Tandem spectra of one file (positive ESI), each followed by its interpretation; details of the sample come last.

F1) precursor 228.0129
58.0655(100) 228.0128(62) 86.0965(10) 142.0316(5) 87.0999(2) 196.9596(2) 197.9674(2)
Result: Formula: undetermined. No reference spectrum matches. Elutes at 3.2 min.

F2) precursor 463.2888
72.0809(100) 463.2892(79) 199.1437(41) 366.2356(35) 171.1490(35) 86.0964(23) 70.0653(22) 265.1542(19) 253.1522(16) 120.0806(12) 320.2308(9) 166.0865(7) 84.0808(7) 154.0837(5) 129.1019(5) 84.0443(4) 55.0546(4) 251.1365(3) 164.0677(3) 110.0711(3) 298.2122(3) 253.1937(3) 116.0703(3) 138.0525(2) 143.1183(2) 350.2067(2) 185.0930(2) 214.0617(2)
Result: Ion C24H39N4O5+, likely [M+H]+ of C24H38N4O5; structure open. Elutes at 3.2 min.
Candidates for C24H38N4O5 [M+H]+, with the chance of each: CC(C)C(N)C(=O)NC(C(=O)NC(C(=O)NC(Cc1ccccc1)C(=O)O)C(C)C)C(C)C (in silico), p=0.13; not listed, p=0.87
Peaks: 55.0546 C4H7+; 70.0653 C4H8N+; 72.0809 C4H10N+; 84.0443 C4H6NO+; 84.0808 C5H10N+; 86.0964 C5H12N+; 120.0806 C8H10N+; 129.1019 C6H13N2O+; 166.0865 C9H12NO2+; 171.1490 C9H19N2O+; 199.1437 C10H19N2O2+; 265.1542 C14H21N2O3+; 463.2892 C24H39N4O5+ precursor

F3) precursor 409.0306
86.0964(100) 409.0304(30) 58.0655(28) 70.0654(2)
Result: Formula candidates: C11H15N4O9P2+ (score 0.62, explains 95%); C20H13N2O4S2+ (score 0.32, explains 89%). If right, neutral C11H14N4O9P2, [M+H]+. If C11H15N4O9P2+: main product ions: 86.0964 C5H12N+, 58.0655 C3H8N+. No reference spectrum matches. Elutes at 3.2 min.

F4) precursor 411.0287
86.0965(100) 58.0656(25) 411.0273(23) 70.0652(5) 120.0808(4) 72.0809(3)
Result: By mass alone: 86.0965 C5H12N+, 58.0656 C3H8N+. Formula candidates: C11H17N4O7P2S+ (score 0.08, explains 96%). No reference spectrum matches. Elutes at 3.2 min.

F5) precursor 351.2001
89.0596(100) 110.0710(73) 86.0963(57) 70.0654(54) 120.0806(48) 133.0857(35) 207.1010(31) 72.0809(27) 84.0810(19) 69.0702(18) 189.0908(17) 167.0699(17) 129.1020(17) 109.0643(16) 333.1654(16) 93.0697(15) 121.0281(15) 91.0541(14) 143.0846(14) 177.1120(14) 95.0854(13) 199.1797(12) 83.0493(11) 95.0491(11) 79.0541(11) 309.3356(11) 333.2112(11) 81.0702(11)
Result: By mass alone: 133.0857 C6H13O3+, 129.1020 C6H13N2O+, 120.0806 C8H10N+, 110.0710 C5H8N3+, 109.0643 C7H9O+, 95.0854 C7H11+, 95.0491 C6H7O+, 93.0697 C7H9+, 91.0541 C7H7+, 89.0596 C4H9O2+, 86.0963 C5H12N+, 84.0810 C5H10N+, 83.0493 C5H7O+, 81.0702 C6H9+, 79.0541 C6H7+, 72.0809 C4H10N+, 70.0654 C4H8N+, 69.0702 C5H9+. Formula: undetermined. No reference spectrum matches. Elutes at 3.2 min.

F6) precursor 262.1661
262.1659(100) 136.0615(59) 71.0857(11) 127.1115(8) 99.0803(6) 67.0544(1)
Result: Ion C13H20N5O+, likely [M+H]+ of C13H19N5O; structure open. Class: Imidazopyrimidines. Elutes at 3.1 min.
Candidates for C13H19N5O [M+H]+, with the chance of each: CCCCCC(=O)CCn1cnc2c(N)ncnc21 (in silico), p=0.17; not listed, p=0.83
Peaks: 71.0857 C5H11+; 99.0803 C6H11O+; 127.1115 C8H15O+; 136.0615 C5H6N5+; 262.1659 C13H20N5O+ precursor

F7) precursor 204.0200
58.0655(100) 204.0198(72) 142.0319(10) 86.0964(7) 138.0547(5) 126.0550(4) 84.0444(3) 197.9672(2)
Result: Formula: undetermined. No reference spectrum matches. Elutes at 3.2 min.

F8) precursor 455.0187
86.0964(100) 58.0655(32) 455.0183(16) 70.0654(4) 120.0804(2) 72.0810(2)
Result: By mass alone: 86.0964 C5H12N+, 58.0655 C3H8N+. Formula: undetermined. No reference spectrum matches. Elutes at 3.2 min.

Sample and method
Source given for the study: environmental samples
MS platform: Q Exactive
Method: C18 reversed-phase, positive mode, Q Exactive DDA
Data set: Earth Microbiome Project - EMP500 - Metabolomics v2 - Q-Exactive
